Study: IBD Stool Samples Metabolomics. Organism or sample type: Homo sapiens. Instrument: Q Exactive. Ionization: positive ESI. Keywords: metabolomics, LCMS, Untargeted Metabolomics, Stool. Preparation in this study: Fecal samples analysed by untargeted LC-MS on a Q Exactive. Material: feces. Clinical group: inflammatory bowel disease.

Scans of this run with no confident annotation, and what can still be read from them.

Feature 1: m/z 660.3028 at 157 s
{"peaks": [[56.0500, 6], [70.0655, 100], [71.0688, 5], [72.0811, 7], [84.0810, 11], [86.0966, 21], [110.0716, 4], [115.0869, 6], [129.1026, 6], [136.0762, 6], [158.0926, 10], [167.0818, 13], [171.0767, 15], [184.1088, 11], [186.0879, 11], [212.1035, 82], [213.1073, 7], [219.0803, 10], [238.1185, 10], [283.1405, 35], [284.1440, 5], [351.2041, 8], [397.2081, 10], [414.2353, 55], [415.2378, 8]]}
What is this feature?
Fragments with one fitting formula: 171.0767 C7H11N2O3+, 167.0818 C8H11N2O2+, 158.0926 C6H12N3O2+, 136.0762 C8H10NO+, 129.1026 C6H13N2O+, 115.0869 C5H11N2O+, 86.0966 C5H12N+, 84.0810 C5H10N+, 72.0811 C4H10N+, 70.0655 C4H8N+, 56.0500 C3H6N+. Commonly read as 86.0966 (leucine or isoleucine immonium), 70.0655 (proline immonium), though other structures fit.

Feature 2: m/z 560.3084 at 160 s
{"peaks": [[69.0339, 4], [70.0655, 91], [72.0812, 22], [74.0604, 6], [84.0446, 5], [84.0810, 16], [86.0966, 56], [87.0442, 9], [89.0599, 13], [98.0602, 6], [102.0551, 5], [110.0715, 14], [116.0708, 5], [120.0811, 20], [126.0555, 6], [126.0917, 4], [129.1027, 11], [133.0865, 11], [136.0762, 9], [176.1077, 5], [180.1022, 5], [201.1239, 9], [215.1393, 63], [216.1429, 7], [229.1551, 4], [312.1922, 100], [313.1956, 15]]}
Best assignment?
Likely formula C28H41N5O7 ([M+H]+, ion C28H42N5O7+). Class: Polypeptides. This scan alone may not settle the call. Confidence 0.92.
Ranked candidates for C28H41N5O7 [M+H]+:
0.19 CC(C)C(NC(=O)C1CCCN1C(=O)C1CCCN1C(=O)C(NC(=O)C(N)Cc1ccccc1)C(C)O)C(=O)O (in silico)
0.81 something else
Peak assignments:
m/z 69.0339 C4H5O+
m/z 70.0655 C4H8N+
m/z 72.0812 C4H10N+
m/z 74.0604 C3H8NO+
m/z 84.0446 C4H6NO+
m/z 84.0810 C5H10N+
m/z 86.0966 C5H12N+
m/z 87.0442 C4H7O2+
m/z 98.0602 C5H8NO+
m/z 102.0551 C4H8NO2+
m/z 110.0715 C5H8N3+
m/z 116.0708 C5H10NO2+
m/z 120.0811 C8H10N+
m/z 126.0555 C6H8NO2+
m/z 126.0917 C7H12NO+
m/z 129.1027 C6H13N2O+
m/z 136.0762 C8H10NO+
m/z 176.1077 C11H14NO+
m/z 180.1022 C10H14NO2+
m/z 201.1239 C9H17N2O3+
m/z 215.1393 C10H19N2O3+
m/z 229.1551 C11H21N2O3+
m/z 312.1922 C15H26N3O4+

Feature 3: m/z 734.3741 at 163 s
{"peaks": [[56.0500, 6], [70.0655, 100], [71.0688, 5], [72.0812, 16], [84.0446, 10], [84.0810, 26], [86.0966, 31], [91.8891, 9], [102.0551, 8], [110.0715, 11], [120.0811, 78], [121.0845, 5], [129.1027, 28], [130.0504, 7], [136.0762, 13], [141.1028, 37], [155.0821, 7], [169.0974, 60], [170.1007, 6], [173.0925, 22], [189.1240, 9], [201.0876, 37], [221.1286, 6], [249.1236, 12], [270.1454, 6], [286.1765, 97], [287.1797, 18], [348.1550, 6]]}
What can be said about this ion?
Fragments with one fitting formula: 173.0925 C7H13N2O3+, 169.0974 C8H13N2O2+, 155.0821 C7H11N2O2+, 141.1028 C7H13N2O+, 136.0762 C8H10NO+, 130.0504 C5H8NO3+, 129.1027 C6H13N2O+, 120.0811 C8H10N+, 110.0715 C5H8N3+, 102.0551 C4H8NO2+, 86.0966 C5H12N+, 84.0810 C5H10N+, 84.0446 C4H6NO+, 72.0812 C4H10N+, 70.0655 C4H8N+, 56.0500 C3H6N+. Commonly read as 120.0811 (phenylalanine immonium), 86.0966 (leucine or isoleucine immonium), 84.0810 (lysine or pipecolate immonium), though other structures fit.

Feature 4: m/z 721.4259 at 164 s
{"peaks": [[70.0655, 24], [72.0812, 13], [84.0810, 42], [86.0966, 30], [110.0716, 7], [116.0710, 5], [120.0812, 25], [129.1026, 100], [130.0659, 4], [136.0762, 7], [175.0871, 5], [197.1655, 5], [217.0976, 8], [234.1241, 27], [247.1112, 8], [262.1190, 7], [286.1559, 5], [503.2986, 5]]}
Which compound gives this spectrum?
Ion formula probably C34H57N8O9+. Confidence 0.53.
Peak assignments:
m/z 70.0655 C4H8N+
m/z 72.0812 C4H10N+
m/z 84.0810 C5H10N+
m/z 86.0966 C5H12N+
m/z 110.0716 C5H8N3+
m/z 116.0710 C5H10NO2+
m/z 120.0812 C8H10N+
m/z 129.1026 C6H13N2O+
m/z 130.0659 C9H8N+
m/z 136.0762 C8H10NO+
m/z 175.0871 C10H11N2O+
m/z 197.1655 C11H21N2O+
m/z 217.0976 C12H13N2O2+
m/z 234.1241 C12H16N3O2+
m/z 262.1190 C13H16N3O3+
m/z 286.1559 C16H20N3O2+

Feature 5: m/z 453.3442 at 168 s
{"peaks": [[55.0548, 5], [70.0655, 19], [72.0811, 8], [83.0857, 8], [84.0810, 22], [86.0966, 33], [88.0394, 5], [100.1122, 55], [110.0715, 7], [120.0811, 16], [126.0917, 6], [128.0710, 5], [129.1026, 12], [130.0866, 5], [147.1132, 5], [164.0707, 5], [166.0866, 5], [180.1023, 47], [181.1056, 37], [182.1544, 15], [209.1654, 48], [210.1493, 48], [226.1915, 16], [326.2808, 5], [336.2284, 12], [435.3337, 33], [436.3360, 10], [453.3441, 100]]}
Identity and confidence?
Ion formula probably C24H45N4O4+. Confidence 0.89.
Peak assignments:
m/z 55.0548 C4H7+
m/z 70.0655 C4H8N+
m/z 72.0811 C4H10N+
m/z 83.0857 C6H11+
m/z 84.0810 C5H10N+
m/z 86.0966 C5H12N+
m/z 88.0394 C3H6NO2+
m/z 100.1122 C6H14N+
m/z 110.0715 C5H8N3+
m/z 120.0811 C8H10N+
m/z 126.0917 C7H12NO+
m/z 128.0710 C6H10NO2+
m/z 129.1026 C6H13N2O+
m/z 130.0866 C6H12NO2+
m/z 147.1132 C6H15N2O2+
m/z 164.0707 C9H10NO2+
m/z 166.0866 C9H12NO2+
m/z 180.1023 C10H14NO2+
m/z 182.1544 C11H20NO+
m/z 209.1654 C12H21N2O+
m/z 210.1493 C12H20NO2+
m/z 226.1915 C12H24N3O+
m/z 326.2808 C18H36N3O2+
m/z 336.2284 C18H30N3O3+
m/z 435.3337 C24H43N4O3+ loss of H2O
m/z 453.3441 C24H45N4O4+ (precursor)

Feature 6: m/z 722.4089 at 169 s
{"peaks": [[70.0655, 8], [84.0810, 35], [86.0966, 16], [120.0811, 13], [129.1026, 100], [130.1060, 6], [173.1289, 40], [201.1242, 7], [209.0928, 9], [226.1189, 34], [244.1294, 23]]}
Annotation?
Fragments with one fitting formula: 173.1289 C8H17N2O2+, 129.1026 C6H13N2O+, 120.0811 C8H10N+, 86.0966 C5H12N+, 84.0810 C5H10N+, 70.0655 C4H8N+. Commonly read as 86.0966 (leucine or isoleucine immonium), 84.0810 (lysine or pipecolate immonium), though other structures fit.

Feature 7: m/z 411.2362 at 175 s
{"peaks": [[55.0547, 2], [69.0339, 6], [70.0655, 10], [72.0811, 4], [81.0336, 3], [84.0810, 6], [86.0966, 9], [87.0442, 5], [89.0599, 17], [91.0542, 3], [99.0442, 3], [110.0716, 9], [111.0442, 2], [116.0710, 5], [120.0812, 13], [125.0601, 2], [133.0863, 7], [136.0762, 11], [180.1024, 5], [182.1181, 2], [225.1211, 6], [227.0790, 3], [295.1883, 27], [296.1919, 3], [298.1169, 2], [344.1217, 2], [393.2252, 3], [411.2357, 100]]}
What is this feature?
Precursor loses H2O to 393.2252. Ranked ion formulas (unconfirmed): C18H31N6O5+ 0.63. Top candidate: [M+H]+ of C18H30N6O5. Assuming C18H31N6O5+: main product ions: 393.2252 C18H29N6O4+, 295.1883 C13H23N6O2+, 182.1181 C10H16NO2+, 180.1024 C10H14NO2+, 136.0762 C8H10NO+, 125.0601 C7H9O2+, 120.0812 C8H10N+, 116.0710 C5H10NO2+, 111.0442 C6H7O2+, 110.0716 C5H8N3+, 99.0442 C5H7O2+, 91.0542 C7H7+, 87.0442 C4H7O2+, 86.0966 C5H12N+, 84.0810 C5H10N+, 81.0336 C5H5O+, 72.0811 C4H10N+, 70.0655 C4H8N+, 69.0339 C4H5O+, 55.0547 C4H7+.

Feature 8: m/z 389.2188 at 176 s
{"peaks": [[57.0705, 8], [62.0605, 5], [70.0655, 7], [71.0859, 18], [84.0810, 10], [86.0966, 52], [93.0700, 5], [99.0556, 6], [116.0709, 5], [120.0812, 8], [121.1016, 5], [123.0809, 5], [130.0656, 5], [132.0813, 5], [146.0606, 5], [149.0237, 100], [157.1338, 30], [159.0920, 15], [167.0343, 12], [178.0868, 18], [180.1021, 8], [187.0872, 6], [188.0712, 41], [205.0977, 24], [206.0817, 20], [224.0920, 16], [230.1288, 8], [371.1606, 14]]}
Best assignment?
[M+H]+ of C20H28N4O4; a weak lead is CCC(C)C(NC(=O)C(C)N)C(=O)NC(Cc1c[nH]c2ccccc12)C(=O)O or something close to it. Confidence 0.50.
Peak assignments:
m/z 57.0705 C4H9+
m/z 62.0605 C2H8NO+
m/z 70.0655 C4H8N+
m/z 71.0859 C5H11+
m/z 84.0810 C5H10N+
m/z 86.0966 C5H12N+
m/z 93.0700 C7H9+
m/z 99.0556 C4H7N2O+
m/z 116.0709 C5H10NO2+
m/z 120.0812 C8H10N+
m/z 121.1016 C9H13+
m/z 123.0809 C8H11O+
m/z 130.0656 C9H8N+
m/z 132.0813 C9H10N+
m/z 146.0606 C9H8NO+
m/z 149.0237 C8H5O3+
m/z 157.1338 C8H17N2O+
m/z 159.0920 C10H11N2+
m/z 167.0343 C8H7O4+
m/z 178.0868 C10H12NO2+
m/z 180.1021 C10H14NO2+
m/z 187.0872 C11H11N2O+
m/z 188.0712 C11H10NO2+
m/z 205.0977 C11H13N2O2+
m/z 206.0817 C11H12NO3+
m/z 224.0920 C11H14NO4+
m/z 230.1288 C13H16N3O+

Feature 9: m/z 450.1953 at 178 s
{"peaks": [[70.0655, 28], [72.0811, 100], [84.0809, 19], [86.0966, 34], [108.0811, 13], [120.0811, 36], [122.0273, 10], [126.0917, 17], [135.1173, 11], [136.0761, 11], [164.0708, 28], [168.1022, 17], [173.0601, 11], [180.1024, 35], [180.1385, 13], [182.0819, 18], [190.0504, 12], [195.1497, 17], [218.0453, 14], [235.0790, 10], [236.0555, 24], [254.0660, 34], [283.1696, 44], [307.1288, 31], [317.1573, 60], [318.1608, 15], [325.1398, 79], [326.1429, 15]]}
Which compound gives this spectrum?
Fragments with one fitting formula: 136.0761 C8H10NO+, 135.1173 C10H15+, 126.0917 C7H12NO+, 120.0811 C8H10N+, 108.0811 C7H10N+, 86.0966 C5H12N+, 84.0809 C5H10N+, 72.0811 C4H10N+, 70.0655 C4H8N+. Commonly read as 120.0811 (phenylalanine immonium), 86.0966 (leucine or isoleucine immonium), 84.0809 (lysine or pipecolate immonium), though other structures fit.

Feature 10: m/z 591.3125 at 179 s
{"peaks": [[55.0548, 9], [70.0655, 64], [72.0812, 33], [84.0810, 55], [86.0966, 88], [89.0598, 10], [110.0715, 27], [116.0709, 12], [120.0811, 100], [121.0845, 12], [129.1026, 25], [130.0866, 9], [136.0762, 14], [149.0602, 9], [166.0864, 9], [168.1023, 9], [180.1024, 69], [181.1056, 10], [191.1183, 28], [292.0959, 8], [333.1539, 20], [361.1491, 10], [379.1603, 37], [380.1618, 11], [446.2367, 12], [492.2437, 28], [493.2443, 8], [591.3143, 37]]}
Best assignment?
Likely formula C26H44N6O8 ([M+Na]+, ion C26H44N6NaO8+). This ion alone may not settle the call. Confidence 0.88.
Peak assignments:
m/z 55.0548 C4H7+
m/z 70.0655 C4H8N+
m/z 72.0812 C4H10N+
m/z 84.0810 C5H10N+
m/z 86.0966 C5H12N+
m/z 89.0598 C4H9O2+
m/z 110.0715 C5H8N3+
m/z 116.0709 C5H10NO2+
m/z 120.0811 C8H10N+
m/z 129.1026 C6H13N2O+
m/z 130.0866 C6H12NO2+
m/z 136.0762 C8H10NO+
m/z 149.0602 C9H9O2+
m/z 166.0864 C9H12NO2+
m/z 168.1023 C9H14NO2+
m/z 180.1024 C10H14NO2+
m/z 191.1183 C11H15N2O+
m/z 361.1491 C15H22N4NaO5+
m/z 379.1603 C15H24N4NaO6+
m/z 446.2367 C20H33N5NaO5+
m/z 492.2437 C21H35N5NaO7+ loss of C5H9NO
m/z 591.3143 C26H44N6NaO8+ (precursor)

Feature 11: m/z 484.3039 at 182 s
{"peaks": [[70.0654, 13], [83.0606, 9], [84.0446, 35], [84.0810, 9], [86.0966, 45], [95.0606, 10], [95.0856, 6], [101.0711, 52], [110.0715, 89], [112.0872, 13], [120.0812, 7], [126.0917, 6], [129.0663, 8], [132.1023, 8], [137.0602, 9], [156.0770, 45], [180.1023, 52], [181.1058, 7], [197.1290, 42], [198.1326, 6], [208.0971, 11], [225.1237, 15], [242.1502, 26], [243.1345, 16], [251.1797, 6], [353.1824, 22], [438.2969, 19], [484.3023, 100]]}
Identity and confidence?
Likely formula C24H41N3O7 ([M+H]+, ion C24H42N3O7+). Class: Carboxylic acids and derivatives. This scan alone may not settle the call. Confidence 0.74.
Peak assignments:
m/z 70.0654 C4H8N+
m/z 83.0606 C4H7N2+
m/z 84.0446 C4H6NO+
m/z 84.0810 C5H10N+
m/z 86.0966 C5H12N+
m/z 95.0606 C5H7N2+
m/z 95.0856 C7H11+
m/z 101.0711 C4H9N2O+
m/z 110.0715 C5H8N3+
m/z 112.0872 C5H10N3+
m/z 120.0812 C8H10N+
m/z 126.0917 C7H12NO+
m/z 129.0663 C5H9N2O2+
m/z 132.1023 C6H14NO2+
m/z 137.0602 C8H9O2+
m/z 156.0770 C6H10N3O2+
m/z 180.1023 C10H14NO2+
m/z 197.1290 C10H17N2O2+
m/z 208.0971 C11H14NO3+
m/z 225.1237 C11H17N2O3+
m/z 242.1502 C11H20N3O3+
m/z 243.1345 C11H19N2O4+
m/z 251.1797 C19H23+
m/z 438.2969 C23H40N3O5+ loss of CH2O2
m/z 484.3023 C24H42N3O7+ (precursor)

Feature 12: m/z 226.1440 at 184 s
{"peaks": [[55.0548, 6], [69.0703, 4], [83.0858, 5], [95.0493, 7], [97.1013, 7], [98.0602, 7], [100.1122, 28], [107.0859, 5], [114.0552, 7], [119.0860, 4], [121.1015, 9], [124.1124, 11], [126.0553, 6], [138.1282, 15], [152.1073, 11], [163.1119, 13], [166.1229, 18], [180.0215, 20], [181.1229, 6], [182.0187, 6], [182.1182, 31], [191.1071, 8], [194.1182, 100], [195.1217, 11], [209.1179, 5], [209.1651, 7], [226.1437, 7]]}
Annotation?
Likely formula C12H19NO3 ([M+H]+, ion C12H20NO3+). Confidence 0.84.
Peak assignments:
m/z 55.0548 C4H7+
m/z 69.0703 C5H9+
m/z 83.0858 C6H11+
m/z 95.0493 C6H7O+
m/z 97.1013 C7H13+
m/z 98.0602 C5H8NO+
m/z 100.1122 C6H14N+
m/z 107.0859 C8H11+
m/z 114.0552 C5H8NO2+
m/z 119.0860 C9H11+
m/z 121.1015 C9H13+
m/z 124.1124 C8H14N+
m/z 126.0553 C6H8NO2+
m/z 138.1282 C9H16N+ loss of C3H4O3
m/z 152.1073 C9H14NO+ loss of C3H6O2
m/z 163.1119 C11H15O+ loss of CH5NO2
m/z 166.1229 C10H16NO+ loss of C2H4O2
m/z 181.1229 C11H17O2+ loss of CH3NO
m/z 182.1182 C10H16NO2+ loss of C2H4O
m/z 191.1071 C12H15O2+ loss of H2O + NH3
m/z 194.1182 C11H16NO2+ loss of CH4O
m/z 209.1179 C12H17O3+ loss of NH3
m/z 226.1437 C12H20NO3+ (precursor)

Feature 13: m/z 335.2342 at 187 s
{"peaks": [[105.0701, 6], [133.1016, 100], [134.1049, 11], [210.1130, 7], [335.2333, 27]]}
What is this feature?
Fragments with one fitting formula: 133.1016 C10H13+, 105.0701 C8H9+. Ranked ion formulas (unconfirmed): C19H31N2O3+ 0.42.

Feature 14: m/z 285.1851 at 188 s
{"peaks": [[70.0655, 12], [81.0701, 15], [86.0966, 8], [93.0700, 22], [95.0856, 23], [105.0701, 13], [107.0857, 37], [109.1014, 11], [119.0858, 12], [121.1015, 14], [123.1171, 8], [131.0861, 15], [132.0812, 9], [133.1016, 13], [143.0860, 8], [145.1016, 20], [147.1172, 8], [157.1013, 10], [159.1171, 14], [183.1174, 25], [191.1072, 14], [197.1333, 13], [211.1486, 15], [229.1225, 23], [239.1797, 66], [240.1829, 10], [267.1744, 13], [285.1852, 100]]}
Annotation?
Precursor loses H2O to 267.1744, CH2O2 to 239.1797, C4H8 to 229.1225. Fragments with one fitting formula: 159.1171 C12H15+, 157.1013 C12H13+, 147.1172 C11H15+, 145.1016 C11H13+, 143.0860 C11H11+, 133.1016 C10H13+, 131.0861 C10H11+, 123.1171 C9H15+, 121.1015 C9H13+, 119.0858 C9H11+, 109.1014 C8H13+, 107.0857 C8H11+, 105.0701 C8H9+, 95.0856 C7H11+, 93.0700 C7H9+, 86.0966 C5H12N+, 81.0701 C6H9+, 70.0655 C4H8N+. Commonly read as 70.0655 (proline immonium), though other structures fit.

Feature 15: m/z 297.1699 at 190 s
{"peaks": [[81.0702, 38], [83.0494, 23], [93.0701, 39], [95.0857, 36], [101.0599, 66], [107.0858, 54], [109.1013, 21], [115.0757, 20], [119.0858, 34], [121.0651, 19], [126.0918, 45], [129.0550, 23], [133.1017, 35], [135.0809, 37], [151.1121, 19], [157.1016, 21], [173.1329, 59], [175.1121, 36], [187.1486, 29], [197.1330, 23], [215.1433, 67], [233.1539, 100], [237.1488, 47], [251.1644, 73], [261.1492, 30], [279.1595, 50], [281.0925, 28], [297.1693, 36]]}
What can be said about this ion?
Precursor loses H2O to 279.1595, CH2O2 to 251.1644, C2H4O2 to 237.1488, CH2O2 + H2O to 233.1539. Fragments with one fitting formula: 173.1329 C13H17+, 151.1121 C10H15O+, 135.0809 C9H11O+, 133.1017 C10H13+, 129.0550 C6H9O3+, 126.0918 C7H12NO+, 121.0651 C8H9O+, 119.0858 C9H11+, 115.0757 C6H11O2+, 109.1013 C8H13+, 107.0858 C8H11+, 101.0599 C5H9O2+, 95.0857 C7H11+, 93.0701 C7H9+, 83.0494 C5H7O+, 81.0702 C6H9+.

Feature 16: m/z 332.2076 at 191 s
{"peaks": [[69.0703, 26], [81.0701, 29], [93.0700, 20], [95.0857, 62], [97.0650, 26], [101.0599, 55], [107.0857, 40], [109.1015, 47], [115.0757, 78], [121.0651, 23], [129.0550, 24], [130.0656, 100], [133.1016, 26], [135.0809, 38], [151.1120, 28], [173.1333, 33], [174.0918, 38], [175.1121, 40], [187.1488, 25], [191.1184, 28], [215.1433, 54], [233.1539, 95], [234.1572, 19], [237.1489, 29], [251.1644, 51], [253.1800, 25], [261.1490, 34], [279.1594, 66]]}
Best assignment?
Ion formula probably C16H30NO6+. This spectrum alone may not be enough to confirm it. Confidence 0.54.
Peak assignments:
m/z 69.0703 C5H9+
m/z 81.0701 C6H9+
m/z 93.0700 C7H9+
m/z 95.0857 C7H11+
m/z 97.0650 C6H9O+
m/z 101.0599 C5H9O2+
m/z 107.0857 C8H11+
m/z 109.1015 C8H13+
m/z 115.0757 C6H11O2+
m/z 121.0651 C8H9O+
m/z 129.0550 C6H9O3+
m/z 133.1016 C10H13+
m/z 135.0809 C9H11O+
m/z 151.1120 C10H15O+
m/z 173.1333 C13H17+
m/z 174.0918 C11H12NO+
m/z 175.1121 C12H15O+
m/z 187.1488 C14H19+
m/z 215.1433 C15H19O+
m/z 233.1539 C15H21O2+ loss of CH9NO4
m/z 237.1489 C14H21O3+ loss of C2H9NO3
m/z 251.1644 C15H23O3+ loss of CH7NO3
m/z 253.1800 C15H25O3+ loss of CH5NO3
m/z 261.1490 C16H21O3+ loss of H9NO3
m/z 279.1594 C16H23O4+ loss of 2 H2O + NH3

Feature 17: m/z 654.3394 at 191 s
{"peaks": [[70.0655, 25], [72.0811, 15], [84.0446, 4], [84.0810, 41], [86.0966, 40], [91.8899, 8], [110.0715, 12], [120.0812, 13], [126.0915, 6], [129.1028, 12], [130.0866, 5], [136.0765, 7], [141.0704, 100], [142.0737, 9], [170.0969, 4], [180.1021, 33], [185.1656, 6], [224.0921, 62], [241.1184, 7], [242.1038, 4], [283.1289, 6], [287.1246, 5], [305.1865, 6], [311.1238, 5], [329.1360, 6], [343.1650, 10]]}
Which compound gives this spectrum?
Fragments with one fitting formula: 141.0704 C11H9+, 136.0765 C8H10NO+, 130.0866 C6H12NO2+, 129.1028 C6H13N2O+, 126.0915 C7H12NO+, 120.0812 C8H10N+, 110.0715 C5H8N3+, 86.0966 C5H12N+, 84.0810 C5H10N+, 72.0811 C4H10N+, 70.0655 C4H8N+. Commonly read as 86.0966 (leucine or isoleucine immonium), 84.0810 (lysine or pipecolate immonium), 70.0655 (proline immonium), though other structures fit. Ranked ion formulas (unconfirmed): C35H48N3O9+ 0.12.

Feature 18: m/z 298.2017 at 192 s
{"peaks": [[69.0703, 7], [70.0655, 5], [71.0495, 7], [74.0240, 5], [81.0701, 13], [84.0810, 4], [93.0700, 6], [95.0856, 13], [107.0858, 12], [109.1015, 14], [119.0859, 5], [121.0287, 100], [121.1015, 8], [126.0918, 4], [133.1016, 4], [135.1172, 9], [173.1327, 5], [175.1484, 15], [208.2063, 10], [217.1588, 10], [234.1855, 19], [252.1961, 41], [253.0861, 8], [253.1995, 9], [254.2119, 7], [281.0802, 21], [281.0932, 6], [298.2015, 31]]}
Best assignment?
Likely formula C16H27NO4 ([M+H]+, ion C16H28NO4+). Confidence 0.82.
Peak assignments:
m/z 69.0703 C5H9+
m/z 70.0655 C4H8N+
m/z 71.0495 C4H7O+
m/z 74.0240 C2H4NO2+
m/z 81.0701 C6H9+
m/z 84.0810 C5H10N+
m/z 93.0700 C7H9+
m/z 95.0856 C7H11+
m/z 107.0858 C8H11+
m/z 109.1015 C8H13+
m/z 119.0859 C9H11+
m/z 121.0287 C7H5O2+
m/z 121.1015 C9H13+
m/z 126.0918 C7H12NO+
m/z 133.1016 C10H13+
m/z 135.1172 C10H15+
m/z 173.1327 C13H17+
m/z 175.1484 C13H19+
m/z 208.2063 C14H26N+ loss of C2H2O4
m/z 217.1588 C15H21O+ loss of CH7NO3
m/z 234.1855 C15H24NO+ loss of CH2O2 + H2O
m/z 252.1961 C15H26NO2+ loss of CH2O2
m/z 254.2119 C15H28NO2+ loss of CO2
m/z 298.2015 C16H28NO4+ (precursor)

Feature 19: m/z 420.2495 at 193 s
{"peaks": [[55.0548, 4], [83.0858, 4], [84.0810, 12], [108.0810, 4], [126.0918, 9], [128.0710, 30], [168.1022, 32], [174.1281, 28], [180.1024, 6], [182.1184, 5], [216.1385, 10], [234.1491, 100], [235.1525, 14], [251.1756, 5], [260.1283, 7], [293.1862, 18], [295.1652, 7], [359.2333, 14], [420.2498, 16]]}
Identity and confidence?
Ion formula probably C22H34N3O5+. Confidence 0.76.
Peak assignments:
m/z 55.0548 C4H7+
m/z 83.0858 C6H11+
m/z 84.0810 C5H10N+
m/z 108.0810 C7H10N+
m/z 126.0918 C7H12NO+
m/z 128.0710 C6H10NO2+
m/z 168.1022 C9H14NO2+
m/z 174.1281 C12H16N+
m/z 180.1024 C10H14NO2+
m/z 182.1184 C10H16NO2+
m/z 216.1385 C14H18NO+
m/z 234.1491 C14H20NO2+
m/z 251.1756 C14H23N2O2+
m/z 260.1283 C15H18NO3+
m/z 293.1862 C16H25N2O3+
m/z 295.1652 C15H23N2O4+
m/z 359.2333 C21H31N2O3+ loss of CH3NO2
m/z 420.2498 C22H34N3O5+ (precursor)
